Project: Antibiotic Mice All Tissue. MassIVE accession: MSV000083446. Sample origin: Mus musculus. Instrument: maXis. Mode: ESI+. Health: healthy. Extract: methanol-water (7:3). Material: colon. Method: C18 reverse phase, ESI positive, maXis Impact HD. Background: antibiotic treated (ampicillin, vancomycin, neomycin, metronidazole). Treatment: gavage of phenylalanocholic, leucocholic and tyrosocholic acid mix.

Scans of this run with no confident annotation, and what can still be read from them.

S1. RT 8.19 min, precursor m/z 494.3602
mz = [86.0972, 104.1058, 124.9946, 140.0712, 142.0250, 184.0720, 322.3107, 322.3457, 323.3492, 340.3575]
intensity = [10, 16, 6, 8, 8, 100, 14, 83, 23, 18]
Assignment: Ion C25H53NO6P+, likely [M+H]+ of C25H52NO6P; structure open.

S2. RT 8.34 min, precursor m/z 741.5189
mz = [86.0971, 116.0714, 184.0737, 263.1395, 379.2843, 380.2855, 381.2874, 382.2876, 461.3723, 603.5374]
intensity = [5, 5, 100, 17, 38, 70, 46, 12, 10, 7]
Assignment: Ion formula probably C40H74N2O8P+. A better scan would help confirm this.
Peak assignments: 461.3723 C28H49N2O3+ | 381.2874 C18H42N2O4P+ | 379.2843 C23H39O4+ | 263.1395 C14H19N2O3+ | 184.0737 C5H15NO4P+ | 116.0714 C5H10NO2+ | 86.0971 C5H12N+

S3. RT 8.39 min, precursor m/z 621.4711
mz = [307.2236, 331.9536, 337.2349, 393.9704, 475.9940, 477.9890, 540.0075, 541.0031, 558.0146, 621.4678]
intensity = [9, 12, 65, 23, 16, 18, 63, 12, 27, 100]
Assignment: Ion formula probably C35H66NaO7+. A better scan would help confirm this. Some main peaks are unassigned, so the spectrum may be mixed.

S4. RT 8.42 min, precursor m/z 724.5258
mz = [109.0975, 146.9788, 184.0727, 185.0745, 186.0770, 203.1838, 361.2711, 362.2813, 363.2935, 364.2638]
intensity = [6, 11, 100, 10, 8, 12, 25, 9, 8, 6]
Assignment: Ion formula probably C41H75NO7P+.
Peak assignments: 364.2638 C25H34NO+ | 362.2813 C19H41NO3P+ | 184.0727 C5H15NO4P+

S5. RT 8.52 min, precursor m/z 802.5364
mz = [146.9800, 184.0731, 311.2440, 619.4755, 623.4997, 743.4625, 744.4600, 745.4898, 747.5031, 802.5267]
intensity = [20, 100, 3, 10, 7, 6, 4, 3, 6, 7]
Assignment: Likely the lipid PC 38:8 (C46H76NO8P, [M+H]+).
Peak assignments: 743.4625 C43H68O8P+ (C3H9N lost) | 619.4755 C44H61NO+• | 184.0731 C5H15NO4P+

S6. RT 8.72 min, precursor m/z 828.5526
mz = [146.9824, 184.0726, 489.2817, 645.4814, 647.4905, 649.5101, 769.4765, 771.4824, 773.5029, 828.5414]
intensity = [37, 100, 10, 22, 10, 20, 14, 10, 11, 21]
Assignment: Ion C48H79NO8P+, likely [M+H]+ of C48H78NO8P; structure open. Likely class: Glycerophospholipids.
Peak assignments: 771.4824 C44H70NO8P+• | 184.0726 C5H15NO4P+

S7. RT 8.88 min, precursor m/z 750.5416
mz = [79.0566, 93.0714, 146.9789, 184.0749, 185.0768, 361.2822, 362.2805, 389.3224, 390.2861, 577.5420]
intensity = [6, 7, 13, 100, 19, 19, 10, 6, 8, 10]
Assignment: Ion formula probably C43H77NO7P+.
Peak assignments: 362.2805 C19H41NO3P+ | 184.0749 C12H10NO+

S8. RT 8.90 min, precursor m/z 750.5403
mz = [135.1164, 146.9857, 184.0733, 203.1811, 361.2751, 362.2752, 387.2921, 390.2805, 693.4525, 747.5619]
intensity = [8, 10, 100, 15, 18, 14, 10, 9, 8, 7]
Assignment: Ion formula probably C43H77NO7P+.
Peak assignments: 390.2805 C27H36NO+ | 361.2751 C23H37O3+ | 184.0733 C5H15NO4P+ | 135.1164 C10H15+

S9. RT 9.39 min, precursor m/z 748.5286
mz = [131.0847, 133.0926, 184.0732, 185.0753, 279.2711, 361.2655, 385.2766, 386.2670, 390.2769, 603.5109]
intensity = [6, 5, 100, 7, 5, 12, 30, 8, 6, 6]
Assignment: Ion C43H75NO7P+, likely [M+H]+ of C43H74NO7P; structure open. Likely class: Glycerophospholipids.
Peak assignments: 390.2769 C20H41NO4P+ | 386.2670 C17H41NO6P+ | 385.2766 C28H35N+• | 184.0732 C5H15NO4P+ | 131.0847 C10H11+

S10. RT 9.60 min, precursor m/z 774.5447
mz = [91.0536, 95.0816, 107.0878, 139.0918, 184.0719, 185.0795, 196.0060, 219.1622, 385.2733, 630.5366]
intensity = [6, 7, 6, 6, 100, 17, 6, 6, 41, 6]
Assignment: Ion formula probably C45H77NO7P+. A better scan would help confirm this.

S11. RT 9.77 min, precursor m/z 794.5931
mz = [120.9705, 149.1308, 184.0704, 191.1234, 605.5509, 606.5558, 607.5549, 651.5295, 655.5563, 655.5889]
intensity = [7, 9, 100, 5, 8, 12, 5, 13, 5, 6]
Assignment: Composition C42H85NO10P+; not identified further. A better scan would help confirm this.

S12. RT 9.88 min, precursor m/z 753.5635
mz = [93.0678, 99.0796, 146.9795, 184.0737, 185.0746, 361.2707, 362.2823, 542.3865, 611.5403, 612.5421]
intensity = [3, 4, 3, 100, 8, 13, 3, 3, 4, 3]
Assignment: Ion formula probably C43H79NO7P+.

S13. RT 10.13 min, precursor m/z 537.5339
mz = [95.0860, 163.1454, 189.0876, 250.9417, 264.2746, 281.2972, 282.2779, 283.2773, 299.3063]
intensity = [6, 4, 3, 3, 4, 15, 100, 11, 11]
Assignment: Composition C34H69N2O2+; not identified further.

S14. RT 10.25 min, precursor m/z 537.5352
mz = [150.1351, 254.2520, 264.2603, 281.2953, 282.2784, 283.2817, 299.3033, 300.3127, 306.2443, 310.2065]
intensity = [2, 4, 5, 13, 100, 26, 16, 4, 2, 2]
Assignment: Ion C34H69N2O2+, likely [M+H]+ of C34H68N2O2; structure open. A better scan would help confirm this.
Ranked candidates for C34H68N2O2 [M+H]+: N-[2-(hexadecanoylamino)ethyl]hexadecanamide, CCCCCCCCCCCCCCCC(=O)NCCNC(=O)CCCCCCCCCCCCCCC: 0.45 | none of these: 0.55
Peak assignments: 282.2784 C18H36NO+ | 281.2953 C18H37N2+

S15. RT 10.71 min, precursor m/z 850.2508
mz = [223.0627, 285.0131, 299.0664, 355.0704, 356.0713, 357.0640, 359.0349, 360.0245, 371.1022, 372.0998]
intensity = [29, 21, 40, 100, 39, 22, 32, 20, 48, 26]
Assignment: Likely siloxane background ion. A better scan would help confirm this.

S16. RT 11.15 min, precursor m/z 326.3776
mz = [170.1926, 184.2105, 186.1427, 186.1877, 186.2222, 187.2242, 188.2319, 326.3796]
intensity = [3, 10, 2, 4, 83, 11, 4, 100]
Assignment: [M]+ of C22H48N; a weak lead is Didecyl-dimethylammonium, CCCCCCCCCC[N+](C)(C)CCCCCCCCCC or something close to it. Likely class: Organonitrogen compounds. A better scan would help confirm this.
Ranked candidates for C22H48N [M]+: Didecyl-dimethylammonium, CCCCCCCCCC[N+](C)(C)CCCCCCCCCC: 0.51 | none of these: 0.49
Peak assignments: 326.3796 C22H48N+ precursor | 186.2222 C12H28N+ (C10H20 lost)

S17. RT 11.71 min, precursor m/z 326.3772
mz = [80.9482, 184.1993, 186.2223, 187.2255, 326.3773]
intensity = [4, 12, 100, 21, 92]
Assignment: [M]+ of C22H48N; a weak lead is Didecyl-dimethylammonium, CCCCCCCCCC[N+](C)(C)CCCCCCCCCC or something close to it. Likely class: Organonitrogen compounds.
Ranked candidates for C22H48N [M]+: Didecyl-dimethylammonium, CCCCCCCCCC[N+](C)(C)CCCCCCCCCC: 0.68 | none of these: 0.32
Peak assignments: 326.3773 C22H48N+ precursor | 186.2223 C12H28N+ (C10H20 lost)

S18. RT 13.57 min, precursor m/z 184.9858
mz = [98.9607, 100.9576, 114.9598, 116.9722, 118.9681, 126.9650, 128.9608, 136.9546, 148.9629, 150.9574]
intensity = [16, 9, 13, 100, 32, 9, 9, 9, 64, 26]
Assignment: Likely inorganic or metal-containing ion.
